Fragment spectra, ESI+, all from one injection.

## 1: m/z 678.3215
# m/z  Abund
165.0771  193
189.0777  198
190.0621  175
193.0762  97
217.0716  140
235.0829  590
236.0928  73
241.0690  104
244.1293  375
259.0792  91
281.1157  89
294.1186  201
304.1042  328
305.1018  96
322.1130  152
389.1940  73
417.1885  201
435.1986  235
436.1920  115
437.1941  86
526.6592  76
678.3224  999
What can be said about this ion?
Tentative composition C29H44N9O10+. A better scan would help confirm this. (p = 0.82). Elutes at 88 s.
Annotated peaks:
  165.0771 = C7H9N4O+
  189.0777 = C9H9N4O+
  190.0621 = C11H10O3+•
  193.0762 = C13H9N2+
  217.0716 = C10H9N4O2+
  235.0829 = C10H11N4O3+
  236.0928 = C13H10N5+
  241.0690 = C9H11N3O5+•
  244.1293 = C10H18N3O4+
  259.0792 = C7H11N6O5+
  281.1157 = C16H15N3O2+•
  305.1018 = C16H17O6+
  322.1130 = C12H20NO9+
  417.1885 = C19H25N6O5+
  678.3224 = precursor

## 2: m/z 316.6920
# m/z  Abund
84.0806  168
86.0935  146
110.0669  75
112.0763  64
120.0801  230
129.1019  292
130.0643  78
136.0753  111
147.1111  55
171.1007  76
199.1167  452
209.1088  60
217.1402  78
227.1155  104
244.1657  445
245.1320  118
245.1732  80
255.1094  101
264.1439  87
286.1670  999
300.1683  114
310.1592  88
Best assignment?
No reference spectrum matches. No formula scored well. Small ions: 84.0806 C5H10N+. Commonly read as 84.0806 (lysine or pipecolate immonium), though other structures fit. Elutes at 108 s.

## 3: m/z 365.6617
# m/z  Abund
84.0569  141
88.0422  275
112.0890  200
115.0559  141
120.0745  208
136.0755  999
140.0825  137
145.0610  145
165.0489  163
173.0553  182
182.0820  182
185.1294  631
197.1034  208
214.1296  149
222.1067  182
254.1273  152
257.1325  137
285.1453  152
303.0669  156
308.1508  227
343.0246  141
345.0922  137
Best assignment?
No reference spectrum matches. No formula scored well. Small ions: 145.0610 C5H9N2O3+, 136.0755 C8H10NO+. Commonly read as 136.0755 (tyrosine immonium), though other structures fit. Elutes at 115 s.

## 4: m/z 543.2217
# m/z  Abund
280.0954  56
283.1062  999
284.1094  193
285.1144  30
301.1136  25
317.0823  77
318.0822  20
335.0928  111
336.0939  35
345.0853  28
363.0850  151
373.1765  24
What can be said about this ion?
Composition C28H32N4NaO6+; not identified further. Elutes at 91 s.

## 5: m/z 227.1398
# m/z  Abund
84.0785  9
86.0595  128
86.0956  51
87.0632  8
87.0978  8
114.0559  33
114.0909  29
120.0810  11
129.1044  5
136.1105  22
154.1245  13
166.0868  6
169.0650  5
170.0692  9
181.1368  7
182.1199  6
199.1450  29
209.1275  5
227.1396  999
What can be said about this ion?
C11H19N2O3+; most likely C11H18N2O3 as [M+H]+. No structure assigned. A better scan would help confirm this. (p = 0.93). Elutes at 108 s.
Annotated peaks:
  86.0595 = C4H8NO+
  86.0956 = C5H12N+
  114.0909 = C6H12NO+
  120.0810 = C8H10N+
  166.0868 = C9H12NO2+ (C2H7NO lost)
  209.1275 = C11H17N2O2+ (H2O lost)
  227.1396 = precursor
Chance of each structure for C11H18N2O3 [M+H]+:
  cyclo(L-Leu-L-4-Hyp), CC(C)CC1NC(=O)C2CC(O)CN2C1=O (0.15)
  CCC(C)C1NC(=O)C2CC(O)CN2C1=O (0.11)
  CC(C)CC1NC(=O)C2C(O)CCN2C1=O (0.09)
  CCC(C)C1NC(=O)C2C(O)CCN2C1=O (0.08)
  CCC(C)C1NC(=O)C2CCC(O)N2C1=O (0.04)
  something else (0.53)

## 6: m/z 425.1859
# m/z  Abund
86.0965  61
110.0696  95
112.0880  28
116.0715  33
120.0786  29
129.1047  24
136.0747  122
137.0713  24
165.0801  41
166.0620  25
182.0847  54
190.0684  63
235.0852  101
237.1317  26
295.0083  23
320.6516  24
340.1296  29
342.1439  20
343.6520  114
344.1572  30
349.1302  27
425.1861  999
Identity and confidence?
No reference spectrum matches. No formula scored well. Small ions: 137.0713 C7H9N2O+, 86.0965 C5H12N+. Commonly read as 86.0965 (leucine or isoleucine immonium), though other structures fit. Elutes at 79 s.

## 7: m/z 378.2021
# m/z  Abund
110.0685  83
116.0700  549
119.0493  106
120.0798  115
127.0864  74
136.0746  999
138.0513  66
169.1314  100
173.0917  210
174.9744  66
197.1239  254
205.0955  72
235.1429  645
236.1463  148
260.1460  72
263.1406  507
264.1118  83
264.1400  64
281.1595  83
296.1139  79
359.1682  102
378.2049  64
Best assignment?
Composition C19H28N3O5+; not identified further. A better scan would help confirm this. Elutes at 87 s.

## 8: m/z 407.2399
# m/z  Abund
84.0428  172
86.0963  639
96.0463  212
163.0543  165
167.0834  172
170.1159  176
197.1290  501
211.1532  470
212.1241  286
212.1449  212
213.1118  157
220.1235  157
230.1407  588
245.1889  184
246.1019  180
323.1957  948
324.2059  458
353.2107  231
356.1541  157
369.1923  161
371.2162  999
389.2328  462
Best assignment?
Tentative composition C18H35N2O8+. Elutes at 96 s.

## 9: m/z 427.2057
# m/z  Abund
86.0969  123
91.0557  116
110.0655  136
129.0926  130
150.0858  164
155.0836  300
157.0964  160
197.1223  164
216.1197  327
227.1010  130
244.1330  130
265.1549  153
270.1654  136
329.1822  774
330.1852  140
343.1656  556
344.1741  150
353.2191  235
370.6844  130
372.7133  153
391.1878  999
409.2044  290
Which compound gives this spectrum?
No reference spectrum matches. No formula scored well. Small ions: 86.0969 C5H12N+. Elutes at 97 s.

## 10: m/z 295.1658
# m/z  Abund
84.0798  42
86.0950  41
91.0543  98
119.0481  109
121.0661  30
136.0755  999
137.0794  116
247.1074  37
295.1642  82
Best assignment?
Tentatively H-Tyr-Ile-OH, CCC(C)C(NC(=O)C(N)Cc1ccc(O)cc1)C(=O)O or a related isomer (C15H22N2O4, [M+H]+). A better scan would help confirm this. (p = 0.54). Elutes at 101 s.
Annotated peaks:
  84.0798 = C5H10N+
  91.0543 = C7H7+
  119.0481 = C8H7O+
  136.0755 = C8H10NO+
  295.1642 = precursor
Chance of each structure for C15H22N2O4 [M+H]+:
  H-Tyr-Ile-OH, CCC(C)C(NC(=O)C(N)Cc1ccc(O)cc1)C(=O)O (0.12)
  H-Tyr-Leu-OH, CC(C)CC(NC(=O)C(N)Cc1ccc(O)cc1)C(=O)O (0.06)
  something else (0.82)

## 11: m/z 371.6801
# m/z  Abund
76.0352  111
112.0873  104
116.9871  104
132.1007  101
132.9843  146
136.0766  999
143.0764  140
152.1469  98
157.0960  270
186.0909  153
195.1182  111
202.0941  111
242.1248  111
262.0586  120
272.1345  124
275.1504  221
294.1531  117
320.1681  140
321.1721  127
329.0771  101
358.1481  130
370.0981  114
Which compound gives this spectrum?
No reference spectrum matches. No formula scored well. Small ions: 112.0873 C5H10N3+. Elutes at 118 s.

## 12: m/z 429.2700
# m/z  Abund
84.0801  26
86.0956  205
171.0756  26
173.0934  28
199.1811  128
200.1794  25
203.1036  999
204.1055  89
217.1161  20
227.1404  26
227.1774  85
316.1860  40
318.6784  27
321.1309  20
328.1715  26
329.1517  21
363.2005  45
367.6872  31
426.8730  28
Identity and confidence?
Tentative composition C20H37N4O6+. A better scan would help confirm this. Elutes at 120 s.

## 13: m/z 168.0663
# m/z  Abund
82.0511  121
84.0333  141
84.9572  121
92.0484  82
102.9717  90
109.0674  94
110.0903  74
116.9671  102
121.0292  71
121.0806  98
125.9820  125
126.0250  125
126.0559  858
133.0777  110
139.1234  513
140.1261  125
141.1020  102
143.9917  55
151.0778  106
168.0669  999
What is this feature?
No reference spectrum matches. No formula scored well. Mass differences fit C2H2O to 126.0559. Elutes at 109 s.

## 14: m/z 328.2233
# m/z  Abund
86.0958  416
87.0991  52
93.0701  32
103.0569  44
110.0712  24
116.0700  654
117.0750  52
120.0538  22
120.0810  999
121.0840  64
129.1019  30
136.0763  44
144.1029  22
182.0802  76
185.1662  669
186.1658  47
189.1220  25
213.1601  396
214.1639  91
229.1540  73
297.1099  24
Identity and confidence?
Tentatively Ile-Val-Pro, CCC(C)C(N)C(=O)NC(C(=O)N1CCCC1C(=O)O)C(C)C or a related isomer (C16H29N3O4, [M+H]+). (p = 0.52). Elutes at 121 s.
Annotated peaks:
  86.0958 = C5H12N+
  116.0700 = C5H10NO2+
  120.0810 = C8H10N+
  136.0763 = C8H10NO+
  182.0802 = C9H12NO3+
  213.1601 = C11H21N2O2+
  229.1540 = C11H21N2O3+ (C5H9NO lost)
Chance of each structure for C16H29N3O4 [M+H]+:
  Val-Leu-Pro, CC(C)CC(NC(=O)C(N)C(C)C)C(=O)N1CCCC1C(=O)O (0.29)
  Val-Ile-Pro, CCC(C)C(NC(=O)C(N)C(C)C)C(=O)N1CCCC1C(=O)O (0.14)
  Ile-Val-Pro, CCC(C)C(N)C(=O)NC(C(=O)N1CCCC1C(=O)O)C(C)C (0.06)
  Leu-Val-Pro, CC(C)CC(N)C(=O)NC(C(=O)N1CCCC1C(=O)O)C(C)C (0.05)
  something else (0.46)

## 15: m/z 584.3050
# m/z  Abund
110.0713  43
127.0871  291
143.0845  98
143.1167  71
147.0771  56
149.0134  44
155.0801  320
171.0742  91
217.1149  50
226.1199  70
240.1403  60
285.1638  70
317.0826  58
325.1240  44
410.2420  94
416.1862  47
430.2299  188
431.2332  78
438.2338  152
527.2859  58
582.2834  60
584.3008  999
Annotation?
C25H42N7O9+; most likely C25H41N7O9 as [M+H]+. No structure assigned. A better scan would help confirm this. (p = 0.75). Elutes at 85 s.
Annotated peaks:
  110.0713 = C5H8N3+
  127.0871 = C6H11N2O+
  143.0845 = C11H11+
  147.0771 = C5H11N2O3+
  155.0801 = C5H9N5O+•
  171.0742 = C5H9N5O2+•
  226.1199 = C12H18O4+•
  325.1240 = C11H21N2O9+
  430.2299 = C18H32N5O7+
  438.2338 = C20H32N5O6+
  584.3008 = precursor

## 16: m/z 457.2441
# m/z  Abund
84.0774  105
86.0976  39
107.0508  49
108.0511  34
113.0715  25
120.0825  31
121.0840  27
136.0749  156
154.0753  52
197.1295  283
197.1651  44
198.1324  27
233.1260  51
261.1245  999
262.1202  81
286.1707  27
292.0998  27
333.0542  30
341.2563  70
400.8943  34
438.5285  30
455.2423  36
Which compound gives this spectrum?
C24H33N4O5+; most likely C24H32N4O5 as [M+H]+. No structure assigned. Elutes at 95 s.

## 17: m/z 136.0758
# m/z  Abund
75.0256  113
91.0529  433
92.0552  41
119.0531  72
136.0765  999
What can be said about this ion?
Composition C8H10NO+; not identified further. May be an in-source fragment. Elutes at 89 s.

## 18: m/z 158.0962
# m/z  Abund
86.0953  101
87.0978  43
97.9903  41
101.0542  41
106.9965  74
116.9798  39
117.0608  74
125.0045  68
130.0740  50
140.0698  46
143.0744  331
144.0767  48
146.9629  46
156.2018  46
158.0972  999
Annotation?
Composition C11H12N+; not identified further. A better scan would help confirm this. Elutes at 102 s.

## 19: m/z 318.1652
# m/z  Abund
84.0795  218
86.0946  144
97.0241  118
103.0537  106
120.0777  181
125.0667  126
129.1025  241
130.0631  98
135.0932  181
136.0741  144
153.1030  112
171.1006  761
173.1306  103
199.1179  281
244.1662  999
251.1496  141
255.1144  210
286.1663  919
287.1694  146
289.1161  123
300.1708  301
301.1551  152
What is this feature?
Tentative composition C13H24N3O6+. A better scan would help confirm this. Elutes at 97 s.

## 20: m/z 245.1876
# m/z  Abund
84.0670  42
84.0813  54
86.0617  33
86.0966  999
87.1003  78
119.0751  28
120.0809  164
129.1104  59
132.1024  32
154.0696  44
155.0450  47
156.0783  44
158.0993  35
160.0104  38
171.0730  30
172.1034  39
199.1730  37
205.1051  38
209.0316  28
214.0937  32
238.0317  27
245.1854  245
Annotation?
C12H25N2O3+; most likely C12H24N2O3 as [M+H]+. No structure assigned. A better scan would help confirm this. (p = 0.80). Elutes at 83 s.
Annotated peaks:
  84.0813 = C5H10N+
  86.0966 = C5H12N+
  120.0809 = C8H10N+
  245.1854 = precursor
Chance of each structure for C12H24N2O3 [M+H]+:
  Leucylleucine, CC(C)CC(N)C(=O)NC(CC(C)C)C(=O)O (0.20)
  H-Leu-Ile-OH, CCC(C)C(NC(=O)C(N)CC(C)C)C(=O)O (0.05)
  something else (0.75)

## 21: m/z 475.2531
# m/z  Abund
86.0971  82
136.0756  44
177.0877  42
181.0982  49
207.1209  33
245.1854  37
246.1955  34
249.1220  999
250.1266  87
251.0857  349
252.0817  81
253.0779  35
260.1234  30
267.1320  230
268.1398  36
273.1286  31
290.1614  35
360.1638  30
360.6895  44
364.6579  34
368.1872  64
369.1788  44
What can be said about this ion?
Composition C22H36N4NaO6+; not identified further. Elutes at 110 s.

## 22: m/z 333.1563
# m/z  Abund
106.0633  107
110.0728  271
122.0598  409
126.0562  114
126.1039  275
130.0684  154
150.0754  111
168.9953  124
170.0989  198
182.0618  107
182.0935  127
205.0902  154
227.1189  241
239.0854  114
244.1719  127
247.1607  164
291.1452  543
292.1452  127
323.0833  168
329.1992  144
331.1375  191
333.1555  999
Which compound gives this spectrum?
Tentative composition C16H21N4O4+. Elutes at 86 s.

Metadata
Species named by the depositors: Homo sapiens
Acquired on: maXis
Study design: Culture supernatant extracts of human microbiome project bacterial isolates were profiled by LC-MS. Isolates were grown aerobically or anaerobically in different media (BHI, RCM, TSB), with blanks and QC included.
This injection: extract: SPE, 100% methanol elution; material: culture supernatant; setting: anaerobic; method: C18 reverse phase, positive ESI, maXis Impact HD; medium: reinforced clostridial medium
Data set: HMP cultures full set
Keywords: bacteria, cultures, gut
MassIVE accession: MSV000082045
